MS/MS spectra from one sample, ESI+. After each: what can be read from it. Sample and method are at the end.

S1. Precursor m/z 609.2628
531.097 6
531.231 24 C30H36NaO7+ (loss of C2H6O3)
550.247 7
559.233 10
559.315 10
591.260 110 C32H40NaO9+ (loss of H2O)
592.264 48
592.423 6
593.259 18
609.266 999 C32H42NaO10+ precursor
Call: Tentative composition C32H42NaO10+. A better scan would help confirm this. RT 20.7 min.

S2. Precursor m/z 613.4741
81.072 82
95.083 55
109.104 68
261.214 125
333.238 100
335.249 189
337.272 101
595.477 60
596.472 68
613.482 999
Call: Tentative composition C39H65O5+. A better scan would help confirm this. RT 23.5 min.

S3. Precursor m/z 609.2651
475.204 10 C27H32NaO6+
521.234 8
531.230 20 C30H36NaO7+ (loss of C2H6O3)
559.240 19
577.247 9 C31H38NaO9+ (loss of CH4O)
591.261 113 C32H40NaO9+ (loss of H2O)
592.262 50
592.401 8
593.262 15
609.267 999 C32H42NaO10+ precursor
Call: Tentative composition C32H42NaO10+. A better scan would help confirm this. RT 20.7 min.

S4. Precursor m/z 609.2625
125.090 11
207.088 11 C8H15O6+
515.242 12
531.234 36
549.227 21
559.233 28
591.258 103 C32H40NaO9+ (loss of H2O)
592.277 26
593.253 16
609.267 999 C32H42NaO10+ precursor
Call: Tentative composition C32H42NaO10+. A better scan would help confirm this. RT 20.6 min.

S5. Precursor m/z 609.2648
335.097 33
591.254 91 C32H40NaO9+ (loss of H2O)
592.250 45
609.271 999 C32H42NaO10+ precursor
Call: Tentative composition C32H42NaO10+. A better scan would help confirm this. RT 20.1 min.

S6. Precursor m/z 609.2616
515.228 7
531.241 14
549.259 8
550.252 7
559.236 11
577.244 8 C31H38NaO9+ (loss of CH4O)
591.259 101 C32H40NaO9+ (loss of H2O)
592.253 44
593.266 11
609.266 999 C32H42NaO10+ precursor
Call: Tentative composition C32H42NaO10+. A better scan would help confirm this. RT 20.7 min.

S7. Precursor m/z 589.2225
241.085 50 C15H13O3+
259.096 158 C15H15O4+
277.106 999 C15H17O5+
278.110 135
295.118 165 C15H19O6+
Call: Tentative composition C30H37O12+. RT 7.0 min.

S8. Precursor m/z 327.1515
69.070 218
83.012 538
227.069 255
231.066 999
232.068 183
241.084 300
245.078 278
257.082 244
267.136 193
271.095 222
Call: Reads as metal adduct ion. RT 14.4 min.

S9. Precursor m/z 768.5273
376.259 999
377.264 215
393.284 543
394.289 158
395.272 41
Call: Tentative composition C42H70N7O6+. This ion alone may not settle the call. RT 12.8 min.

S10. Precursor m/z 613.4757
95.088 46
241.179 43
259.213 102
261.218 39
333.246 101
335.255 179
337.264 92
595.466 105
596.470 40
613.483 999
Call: Tentative composition C39H65O5+. RT 23.5 min.

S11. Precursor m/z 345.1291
181.050 999 C9H9O4+
182.053 88
191.071 356 C11H11O3+
192.072 46
327.084 58
328.094 118
329.097 40
343.116 342
345.130 111 C19H21O6+ precursor
Call: C19H21O6+; most likely C19H20O6 as [M+H]+. No structure assigned. A better scan would help confirm this. RT 10.9 min.

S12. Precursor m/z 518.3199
86.093 92
104.105 951 C5H14NO+
105.107 122
125.003 65
184.072 999 C5H15NO4P+
185.069 76
258.107 53 C8H21NO6P+
441.264 65
518.320 402 C26H49NO7P+ precursor
Call: C26H49NO7P+; most likely C26H48NO7P as [M+H]+. No structure assigned. Class: Glycerophospholipids. RT 14.3 min.

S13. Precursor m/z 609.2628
531.232 20
549.248 9
550.244 10
559.225 20
560.230 8
577.232 8
591.257 110 C32H40NaO9+ (loss of H2O)
592.256 43
592.392 8
609.269 999 C32H42NaO10+ precursor
Call: Tentative composition C32H42NaO10+. A better scan would help confirm this. RT 20.7 min.

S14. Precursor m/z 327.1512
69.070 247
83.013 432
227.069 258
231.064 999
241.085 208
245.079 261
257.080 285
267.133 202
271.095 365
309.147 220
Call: Reads as metal adduct ion. RT 14.4 min.

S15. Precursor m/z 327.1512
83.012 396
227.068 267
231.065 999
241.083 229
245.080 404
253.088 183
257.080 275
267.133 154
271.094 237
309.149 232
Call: Reads as metal adduct ion. RT 14.4 min.

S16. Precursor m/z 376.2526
209.128 62 C11H17N2O2+
218.128 16 C12H16N3O+
275.174 23 C16H23N2O2+
292.201 99 C16H26N3O2+ (loss of C5H8O)
293.188 84
294.191 15
302.185 133 C17H24N3O2+ (loss of C4H10O)
303.190 17
358.246 24 C21H32N3O2+ (loss of H2O)
376.258 999 C21H34N3O3+ precursor
Call: Tentative composition C21H34N3O3+. RT 12.9 min.
Candidates for C21H33N3O3 [M+H]+, with the chance of each: 43% CC(C)(C)C(=O)Nc1cc(NC(=O)C(C)(C)C)cc(NC(=O)C(C)(C)C)c1 | 4% CC(C)CC(=O)Nc1cc(NC(=O)C(C)(C)C)cc(NC(=O)C(C)(C)C)c1 | 53% other

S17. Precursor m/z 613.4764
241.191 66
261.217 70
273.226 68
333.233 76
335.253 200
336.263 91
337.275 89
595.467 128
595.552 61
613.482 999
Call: Tentative composition C39H65O5+. A better scan would help confirm this. RT 23.5 min.

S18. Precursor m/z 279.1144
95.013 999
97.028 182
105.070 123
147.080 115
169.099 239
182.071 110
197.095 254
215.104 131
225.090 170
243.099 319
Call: Likely calcium adduct ion: CaC13H21NO3+. RT 7.6 min.

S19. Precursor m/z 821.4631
113.095 231 C7H13O+
297.175 377
309.166 173
315.190 192
333.207 194 C20H29O4+
357.210 120 C15H33O9+
375.216 999 C22H31O5+
376.216 205
393.226 426 C22H33O6+
394.227 152
Call: Tentative composition C44H69O14+. RT 13.3 min.

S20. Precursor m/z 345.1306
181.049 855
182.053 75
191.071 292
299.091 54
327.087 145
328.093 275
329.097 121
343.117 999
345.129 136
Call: C19H21O6+; most likely C19H20O6 as [M+H]+. No structure assigned. RT 10.8 min.

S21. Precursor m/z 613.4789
123.117 83 C9H15+
163.146 62
259.204 64 C18H27O+
261.221 64 C18H29O+
333.236 77
335.258 197 C21H35O3+
337.272 78 C21H37O3+
595.474 134 C39H63O4+ (loss of H2O)
596.474 71
613.476 999 C39H65O5+ precursor
Call: C39H65O5+; most likely C39H64O5 as [M+H]+. No structure assigned. RT 23.5 min.

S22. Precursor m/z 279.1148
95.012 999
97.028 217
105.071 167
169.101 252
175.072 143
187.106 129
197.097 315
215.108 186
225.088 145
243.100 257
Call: Likely calcium adduct ion: CaC13H21NO3+. RT 7.6 min.

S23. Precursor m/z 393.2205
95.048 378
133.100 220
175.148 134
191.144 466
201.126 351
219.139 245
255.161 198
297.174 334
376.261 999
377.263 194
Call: Tentative composition C29H29O+. Possibly formed in the source. Some main peaks are unassigned, so the spectrum may be mixed. RT 13.2 min.

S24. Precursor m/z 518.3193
79.055 54 C6H7+
86.095 87 C5H12N+
104.105 693 C5H14NO+
105.107 144
184.072 999 C5H15NO4P+
335.258 101 C21H35O3+
518.324 344 C26H49NO7P+ precursor
Call: C26H49NO7P+; most likely C26H48NO7P as [M+H]+. No structure assigned. Class: Glycerophospholipids. A better scan would help confirm this. RT 14.3 min.

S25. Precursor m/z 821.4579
113.094 291 C7H13O+
297.172 695 C16H25O5+
309.170 391 C17H25O5+
315.189 327
323.190 161
333.204 309 C20H29O4+
375.216 999 C22H31O5+
376.219 319
393.228 599 C22H33O6+
394.231 179
Call: Tentative composition C44H69O14+. A better scan would help confirm this. RT 13.3 min.
Candidates for C22H34O7 [2M+H]+, with the chance of each: 30% Forskolin, C=CC1(C)CC(=O)C2(O)C(C)(O1)C(OC(C)=O)C(O)C1C(C)(C)CCC(O)C12C | 8% Isoforskolin, C=CC1(C)CC(=O)C2(O)C(C)(O1)C(O)C(OC(C)=O)C1C(C)(C)CCC(O)C12C | 62% other

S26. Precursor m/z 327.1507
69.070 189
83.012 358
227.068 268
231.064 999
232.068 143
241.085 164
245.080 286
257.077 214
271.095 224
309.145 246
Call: Reads as metal adduct ion. RT 14.4 min.

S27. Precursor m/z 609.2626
531.249 11
531.343 8
549.247 9
550.269 9
560.234 9
591.259 121 C32H40NaO9+ (loss of H2O)
592.250 51
592.404 10
593.263 14
609.267 999 C32H42NaO10+ precursor
Call: Tentative composition C32H42NaO10+. A better scan would help confirm this. RT 20.7 min.

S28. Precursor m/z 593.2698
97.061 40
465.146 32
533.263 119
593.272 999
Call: Tentative composition C32H42NaO9+. A better scan would help confirm this. RT 21.6 min.

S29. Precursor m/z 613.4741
123.116 321 C9H15+
147.118 261 C11H15+
149.132 278 C11H17+
259.205 291 C18H27O+
262.221 278
333.244 457 C21H33O3+
335.256 999 C21H35O3+
337.265 362
595.467 365 C39H63O4+ (loss of H2O)
595.565 289
Call: Tentative composition C39H65O5+. RT 23.5 min.

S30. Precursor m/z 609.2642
503.225 8
516.277 9
531.238 11
532.224 9
559.235 18
560.241 9
591.253 117 C32H40NaO9+ (loss of H2O)
592.272 38
594.259 8
609.268 999 C32H42NaO10+ precursor
Call: Tentative composition C32H42NaO10+. A better scan would help confirm this. RT 20.7 min.

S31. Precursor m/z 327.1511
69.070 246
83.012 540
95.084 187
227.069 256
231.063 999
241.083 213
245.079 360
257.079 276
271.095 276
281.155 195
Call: Reads as metal adduct ion. RT 14.4 min.

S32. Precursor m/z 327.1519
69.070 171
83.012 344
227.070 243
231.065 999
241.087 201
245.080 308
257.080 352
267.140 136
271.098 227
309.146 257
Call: Reads as metal adduct ion. RT 14.4 min.

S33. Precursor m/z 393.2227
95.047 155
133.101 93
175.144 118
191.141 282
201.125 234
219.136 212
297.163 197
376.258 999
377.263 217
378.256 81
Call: Tentative composition C22H33O6+. This ion alone may not settle the call. Some main peaks are unassigned, so the spectrum may be mixed. RT 13.2 min.

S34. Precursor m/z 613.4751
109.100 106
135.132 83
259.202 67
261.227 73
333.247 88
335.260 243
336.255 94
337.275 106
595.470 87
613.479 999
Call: Tentative composition C39H65O5+. RT 23.5 min.

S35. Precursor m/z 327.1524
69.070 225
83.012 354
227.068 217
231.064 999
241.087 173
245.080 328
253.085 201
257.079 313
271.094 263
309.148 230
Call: Reads as metal adduct ion. RT 14.4 min.

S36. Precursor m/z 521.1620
163.038 54
207.192 50
359.110 999 C17H20NaO7+
360.116 169
521.166 881 C23H30NaO12+ precursor
Call: Tentative composition C23H30NaO12+. RT 7.7 min.

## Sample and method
Species: Eremophila crassifolia
Mass spectrometer: micrOTOF-Q II
Preparation in this study: Leaf material extracted (weight normalised), 50% acetonitrile extract, LC-MS/MS on micrOTOF-Q II, used for feature-based molecular networking.
Study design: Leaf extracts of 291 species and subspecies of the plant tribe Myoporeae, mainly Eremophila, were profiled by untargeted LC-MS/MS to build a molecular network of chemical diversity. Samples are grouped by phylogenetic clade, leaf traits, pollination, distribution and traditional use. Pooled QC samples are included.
Sample metadata: phylogenetic clade: ag; setting: southeastern temperate; material: leaf extract
Project: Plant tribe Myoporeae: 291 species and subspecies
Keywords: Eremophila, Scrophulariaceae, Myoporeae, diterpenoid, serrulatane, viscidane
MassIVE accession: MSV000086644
